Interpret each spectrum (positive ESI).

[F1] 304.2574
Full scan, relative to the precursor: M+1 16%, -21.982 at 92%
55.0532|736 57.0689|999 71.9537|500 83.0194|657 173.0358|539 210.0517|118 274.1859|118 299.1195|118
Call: Tentative composition C18H35NNaO+. Another ion of the same compound would help confirm this. It comes off at 28.5 min. Collision energy 20.

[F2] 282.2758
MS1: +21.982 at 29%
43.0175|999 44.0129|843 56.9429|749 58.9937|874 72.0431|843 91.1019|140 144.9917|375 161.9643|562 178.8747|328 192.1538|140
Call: Tentative composition C18H36NO+. This scan alone may not settle the call. Much of the strong signal is not assigned to this ion. It comes off at 28.5 min. Collision energy 20.

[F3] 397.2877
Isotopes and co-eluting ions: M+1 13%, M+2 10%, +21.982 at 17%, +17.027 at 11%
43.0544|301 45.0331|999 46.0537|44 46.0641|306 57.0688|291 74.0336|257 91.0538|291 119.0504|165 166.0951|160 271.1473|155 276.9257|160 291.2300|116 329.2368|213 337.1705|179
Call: Low-mass fragments fit 57.0688 C4H9+, 46.0641 C2H8N+, 45.0331 C2H5O+, 43.0544 C3H7+. It comes off at 28.6 min. Collision energy 20.

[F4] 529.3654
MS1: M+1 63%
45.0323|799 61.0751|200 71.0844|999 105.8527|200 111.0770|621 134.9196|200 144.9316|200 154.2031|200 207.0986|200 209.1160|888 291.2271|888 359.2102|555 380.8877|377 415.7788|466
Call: Low-mass fragments fit 71.0844 C5H11+, 61.0751 C2H9N2+, 45.0323 C2H5O+. It comes off at 28.6 min. Collision energy 20.

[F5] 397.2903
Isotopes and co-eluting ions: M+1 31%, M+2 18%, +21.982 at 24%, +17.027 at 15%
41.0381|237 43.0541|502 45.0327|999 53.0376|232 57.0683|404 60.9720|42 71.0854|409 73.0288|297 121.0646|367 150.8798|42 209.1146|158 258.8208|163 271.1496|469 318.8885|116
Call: Low-mass fragments fit 73.0288 C3H5O2+, 71.0854 C5H11+, 57.0683 C4H9+, 45.0327 C2H5O+, 43.0541 C3H7+, 41.0381 C3H5+. Ranked ion formulas (unconfirmed): C23H41O5+, score 0.45. It comes off at 28.6 min. Collision energy 20.

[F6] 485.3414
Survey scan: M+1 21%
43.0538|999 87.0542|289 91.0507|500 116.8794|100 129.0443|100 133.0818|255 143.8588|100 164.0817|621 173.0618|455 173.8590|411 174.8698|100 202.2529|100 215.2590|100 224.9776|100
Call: Low-mass fragments fit 87.0542 C3H7N2O+, 43.0538 C3H7+. It comes off at 28.6 min. Collision energy 20.

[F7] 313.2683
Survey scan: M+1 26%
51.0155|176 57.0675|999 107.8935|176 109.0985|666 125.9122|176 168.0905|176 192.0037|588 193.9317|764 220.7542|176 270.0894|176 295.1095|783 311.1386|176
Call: The ion is C19H37O3+. This scan alone may not settle the call. Much of the strong signal is not assigned to this ion. It comes off at 28.6 min. Collision energy 20.

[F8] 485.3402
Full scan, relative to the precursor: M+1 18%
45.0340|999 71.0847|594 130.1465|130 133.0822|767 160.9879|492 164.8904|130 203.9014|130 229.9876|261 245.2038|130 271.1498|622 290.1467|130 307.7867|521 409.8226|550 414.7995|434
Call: Low-mass fragments fit 71.0847 C5H11+, 45.0340 C2H5O+. It comes off at 28.6 min. Collision energy 20.

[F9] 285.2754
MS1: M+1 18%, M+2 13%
41.0378|790(C3H5+) 51.9380|850 57.0688|999(C4H9+) 137.9727|134 153.1588|134 166.2008|134 177.1887|134 198.1964|134 230.1177|134 235.7403|134 259.8814|134
Call: The ion is C18H37O2+. This scan alone may not settle the call. Confidence 0.95. It comes off at 28.6 min. Collision energy 20.
Candidates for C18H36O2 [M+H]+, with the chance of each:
- Hexyl laurate, CCCCCCCCCCCC(=O)OCCCCCC 0.23
- ethyl hexadecanoate, CCCCCCCCCCCCCCCC(=O)OCC 0.05
- pentadecyl propanoate, CCCCCCCCCCCCCCCOC(=O)CC 0.05
- not listed 0.67

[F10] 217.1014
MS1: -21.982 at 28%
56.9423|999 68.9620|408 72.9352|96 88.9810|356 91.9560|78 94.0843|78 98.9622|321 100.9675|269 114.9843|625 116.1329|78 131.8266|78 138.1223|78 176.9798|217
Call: Reads as inorganic or metal-containing ion. This scan alone may not settle the call. Confidence 0.78. It comes off at 28.6 min. Collision energy 20.

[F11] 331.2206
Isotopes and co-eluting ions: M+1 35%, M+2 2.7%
43.0163|233(C2H3O+) 43.0535|358(C3H7+) 57.0688|425(C4H9+) 67.0529|483(C5H7+) 71.0845|824(C5H11+) 133.9103|375 167.9155|275 183.9660|75 208.9548|225 236.9853|250 258.9574|458 264.9659|75 297.0748|83 331.2204|999(C16H31N2O5+ (precursor))
Call: Tentative composition C16H31N2O5+. The call may need more than this one scan. Confidence 0.80. It comes off at 28.6 min. Collision energy 20.
Candidates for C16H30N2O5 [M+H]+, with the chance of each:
- CCCCCCCCCC(O)CC(=O)NCC(=O)NCC(=O)O (in silico) 0.14
- not listed 0.86

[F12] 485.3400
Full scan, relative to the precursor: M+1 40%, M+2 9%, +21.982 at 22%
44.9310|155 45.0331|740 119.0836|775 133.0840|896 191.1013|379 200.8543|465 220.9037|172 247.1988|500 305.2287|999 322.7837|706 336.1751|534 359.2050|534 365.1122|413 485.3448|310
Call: Low-mass fragments fit 45.0331 C2H5O+. It comes off at 28.6 min. Collision energy 20.

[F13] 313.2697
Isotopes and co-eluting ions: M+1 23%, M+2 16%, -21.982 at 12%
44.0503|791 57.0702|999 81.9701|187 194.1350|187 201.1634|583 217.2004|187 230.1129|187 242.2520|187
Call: The ion is C19H37O3+. This scan alone may not settle the call. Much of the strong signal is not assigned to this ion. It comes off at 28.6 min. Collision energy 20.

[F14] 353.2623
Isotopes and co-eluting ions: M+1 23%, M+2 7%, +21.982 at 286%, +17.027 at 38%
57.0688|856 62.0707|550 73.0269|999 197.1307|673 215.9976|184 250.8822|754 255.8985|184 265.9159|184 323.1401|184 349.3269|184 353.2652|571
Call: Low-mass fragments fit 73.0269 C3H5O2+, 57.0688 C4H9+. It comes off at 28.6 min. Collision energy 20.

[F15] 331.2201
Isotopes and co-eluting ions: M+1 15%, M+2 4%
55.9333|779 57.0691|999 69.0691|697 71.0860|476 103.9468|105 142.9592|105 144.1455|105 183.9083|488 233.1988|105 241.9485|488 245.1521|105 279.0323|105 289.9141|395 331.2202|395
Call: Low-mass fragments fit 71.0860 C5H11+, 69.0691 C5H9+, 57.0691 C4H9+. It comes off at 28.6 min. Collision energy 20.

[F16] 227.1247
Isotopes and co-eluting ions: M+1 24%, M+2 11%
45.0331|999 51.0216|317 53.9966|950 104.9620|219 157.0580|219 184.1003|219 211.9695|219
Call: Low-mass fragments fit 45.0331 C2H5O+. It comes off at 28.6 min. Collision energy 20.

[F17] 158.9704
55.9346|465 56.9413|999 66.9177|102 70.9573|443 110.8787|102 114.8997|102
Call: Likely iron adduct ion: FeC4H7O3+. Confidence 0.92. It comes off at 28.6 min. Collision energy 20.

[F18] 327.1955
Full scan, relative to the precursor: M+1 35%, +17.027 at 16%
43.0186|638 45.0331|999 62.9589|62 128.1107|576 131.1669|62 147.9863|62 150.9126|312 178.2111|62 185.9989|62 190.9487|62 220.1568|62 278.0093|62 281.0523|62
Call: Low-mass fragments fit 45.0331 C2H5O+, 43.0186 C2H3O+. It comes off at 28.6 min. Collision energy 20.

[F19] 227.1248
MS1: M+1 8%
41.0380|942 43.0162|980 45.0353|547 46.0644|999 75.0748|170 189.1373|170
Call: Low-mass fragments fit 46.0644 C2H8N+, 43.0162 C2H3O+, 41.0380 C3H5+. It comes off at 28.6 min. Collision energy 20.

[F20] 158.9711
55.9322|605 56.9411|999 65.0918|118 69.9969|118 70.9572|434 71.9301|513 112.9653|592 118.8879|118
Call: Reads as inorganic or metal-containing ion. Confidence 0.65. It comes off at 28.6 min. Collision energy 20.

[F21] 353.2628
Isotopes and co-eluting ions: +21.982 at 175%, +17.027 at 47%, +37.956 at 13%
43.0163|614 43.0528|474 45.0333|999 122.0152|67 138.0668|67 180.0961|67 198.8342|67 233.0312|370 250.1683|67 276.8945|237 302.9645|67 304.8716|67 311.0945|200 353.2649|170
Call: Low-mass fragments fit 45.0333 C2H5O+, 43.0528 C3H7+, 43.0163 C2H3O+. Ranked ion formulas (unconfirmed): C21H37O4+, score 0.16. It comes off at 28.6 min. Collision energy 20.

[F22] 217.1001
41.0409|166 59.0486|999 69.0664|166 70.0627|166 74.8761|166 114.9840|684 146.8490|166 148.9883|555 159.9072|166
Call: Reads as inorganic or metal-containing ion. This scan alone may not settle the call. Confidence 0.78. It comes off at 28.6 min. Collision energy 20.

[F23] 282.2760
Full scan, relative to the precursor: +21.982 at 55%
42.0440|350 43.0175|306(C2H3O+) 45.0333|999(C2H5O+) 48.0513|66 57.0710|372(C4H9+) 59.0496|306(C3H7O+) 61.0262|124 61.0381|387 89.0609|219 135.1159|80(C10H15+) 145.9229|66 176.9810|277 278.7803|66
Call: Tentative composition C18H36NO+. This scan alone may not settle the call. Confidence 0.88. It comes off at 28.6 min. Collision energy 20.
Candidates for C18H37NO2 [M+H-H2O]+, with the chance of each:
- Palmitoylethanolamide, CCCCCCCCCCCCCCCC(=O)NCCO 0.10
- not listed 0.90

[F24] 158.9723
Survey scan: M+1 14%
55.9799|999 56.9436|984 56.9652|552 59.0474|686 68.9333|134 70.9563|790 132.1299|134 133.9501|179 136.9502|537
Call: Likely iron adduct ion: FeC4H7O3+. This scan alone may not settle the call. Confidence 0.90. It comes off at 28.6 min. Collision energy 20.

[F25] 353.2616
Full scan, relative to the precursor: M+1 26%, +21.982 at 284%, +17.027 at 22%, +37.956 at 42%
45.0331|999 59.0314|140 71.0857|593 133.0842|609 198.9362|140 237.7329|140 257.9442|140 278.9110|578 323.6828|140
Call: Low-mass fragments fit 71.0857 C5H11+, 45.0331 C2H5O+. It comes off at 28.6 min. Collision energy 20.

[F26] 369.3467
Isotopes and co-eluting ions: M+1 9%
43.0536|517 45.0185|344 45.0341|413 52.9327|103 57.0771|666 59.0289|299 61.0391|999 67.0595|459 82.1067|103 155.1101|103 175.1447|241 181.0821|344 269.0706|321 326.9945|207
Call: Low-mass fragments fit 45.0341 C2H5O+, 43.0536 C3H7+. It comes off at 28.6 min. Collision energy 20.

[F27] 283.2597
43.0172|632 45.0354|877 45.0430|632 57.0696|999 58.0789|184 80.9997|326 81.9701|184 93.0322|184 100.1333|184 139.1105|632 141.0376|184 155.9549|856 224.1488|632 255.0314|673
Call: Low-mass fragments fit 57.0696 C4H9+, 43.0172 C2H3O+. The spectrum may be mixed. It comes off at 28.6 min. Collision energy 20.

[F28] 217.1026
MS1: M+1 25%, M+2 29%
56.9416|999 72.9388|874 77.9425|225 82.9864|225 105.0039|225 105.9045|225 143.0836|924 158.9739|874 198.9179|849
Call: Reads as inorganic or metal-containing ion. This scan alone may not settle the call. Confidence 0.78. It comes off at 28.6 min. Collision energy 20.

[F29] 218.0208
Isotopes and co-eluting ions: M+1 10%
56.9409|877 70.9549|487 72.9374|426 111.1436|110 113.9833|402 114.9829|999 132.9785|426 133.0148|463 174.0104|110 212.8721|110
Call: Reads as inorganic or metal-containing ion. Confidence 0.65. It comes off at 28.6 min. Collision energy 20.

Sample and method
Source: Homo sapiens
Acquired on: Bruker TIMS tof MS
Study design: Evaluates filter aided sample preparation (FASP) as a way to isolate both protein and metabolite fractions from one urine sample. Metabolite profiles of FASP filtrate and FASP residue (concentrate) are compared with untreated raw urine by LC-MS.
Extract: FASP filtrate
Material: urine
Sample: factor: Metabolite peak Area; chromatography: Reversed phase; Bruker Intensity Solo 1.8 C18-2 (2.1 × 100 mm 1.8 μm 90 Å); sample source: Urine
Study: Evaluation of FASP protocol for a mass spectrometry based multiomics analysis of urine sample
